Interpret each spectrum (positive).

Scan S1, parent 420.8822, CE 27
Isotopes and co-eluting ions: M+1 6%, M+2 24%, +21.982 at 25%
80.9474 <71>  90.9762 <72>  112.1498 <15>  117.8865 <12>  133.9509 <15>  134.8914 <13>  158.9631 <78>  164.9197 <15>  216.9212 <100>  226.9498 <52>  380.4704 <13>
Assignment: Reads as inorganic or metal-containing ion. Estimated probability 0.80. Retention time: 0.3 min.

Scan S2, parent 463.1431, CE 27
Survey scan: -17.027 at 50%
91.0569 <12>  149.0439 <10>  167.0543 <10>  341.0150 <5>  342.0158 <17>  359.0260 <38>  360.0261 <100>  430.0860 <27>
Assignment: Reads as siloxane background ion. This scan alone may not settle the call. Estimated probability 0.93. Retention time: 0.4 min.

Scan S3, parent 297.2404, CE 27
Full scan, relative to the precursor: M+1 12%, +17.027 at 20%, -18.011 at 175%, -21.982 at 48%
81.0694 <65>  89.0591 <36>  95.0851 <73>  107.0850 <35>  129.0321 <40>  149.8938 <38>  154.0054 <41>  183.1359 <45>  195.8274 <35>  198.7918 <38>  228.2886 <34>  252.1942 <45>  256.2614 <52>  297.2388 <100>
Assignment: The ion is C18H33O3+. This scan alone may not settle the call. Retention time: 0.5 min.

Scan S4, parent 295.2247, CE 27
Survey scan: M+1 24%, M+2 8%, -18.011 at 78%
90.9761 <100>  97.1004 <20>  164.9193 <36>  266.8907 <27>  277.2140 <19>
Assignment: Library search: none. Formula: undetermined. Mass differences fit H2O to 277.2140. Small ions: 97.1004 C7H13+. Retention time: 0.4 min.

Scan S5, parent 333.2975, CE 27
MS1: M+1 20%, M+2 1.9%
76.9972 <7>  83.0851 <10>(C6H11+)  85.1007 <100>(C6H13+)  114.1267 <7>  117.0906 <11>(C6H13O2+)  130.8791 <8>  216.1021 <7>  296.3119 <8>
Assignment: Best ion formula, uncertain: C19H41O4+. Estimated probability 0.74. Retention time: 0.4 min.

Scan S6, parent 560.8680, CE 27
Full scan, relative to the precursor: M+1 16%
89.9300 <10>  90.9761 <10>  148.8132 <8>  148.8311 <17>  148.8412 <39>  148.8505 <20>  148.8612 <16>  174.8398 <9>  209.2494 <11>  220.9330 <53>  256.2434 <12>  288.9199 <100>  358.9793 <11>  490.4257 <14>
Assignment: Reads as inorganic or metal-containing ion. Estimated probability 0.80. Retention time: 0.4 min.

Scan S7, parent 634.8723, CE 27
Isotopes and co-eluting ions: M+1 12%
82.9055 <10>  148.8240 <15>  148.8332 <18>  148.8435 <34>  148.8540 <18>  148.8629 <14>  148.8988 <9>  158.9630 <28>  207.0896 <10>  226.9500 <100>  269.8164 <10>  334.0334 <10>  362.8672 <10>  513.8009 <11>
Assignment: Reads as inorganic or metal-containing ion. Estimated probability 0.80. Retention time: 0.5 min.

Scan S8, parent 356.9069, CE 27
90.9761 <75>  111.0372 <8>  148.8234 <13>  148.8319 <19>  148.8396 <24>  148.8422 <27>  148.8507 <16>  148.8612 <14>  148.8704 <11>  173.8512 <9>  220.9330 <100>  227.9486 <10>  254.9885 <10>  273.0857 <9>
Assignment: Reads as inorganic or metal-containing ion. Estimated probability 0.80. Retention time: 0.4 min.

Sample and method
Species: Helicoverpa armigera
Instrument: Thermo Fusion Tribrid Orbitrap
Study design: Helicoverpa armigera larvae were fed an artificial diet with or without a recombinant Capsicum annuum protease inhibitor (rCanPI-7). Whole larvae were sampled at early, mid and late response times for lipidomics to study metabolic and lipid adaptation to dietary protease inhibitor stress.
Material: whole larvae
Treatment: artificial diet (control)
Medium: artificial diet
Method: positive mode
Time: early response (0.5-6 h)
Title: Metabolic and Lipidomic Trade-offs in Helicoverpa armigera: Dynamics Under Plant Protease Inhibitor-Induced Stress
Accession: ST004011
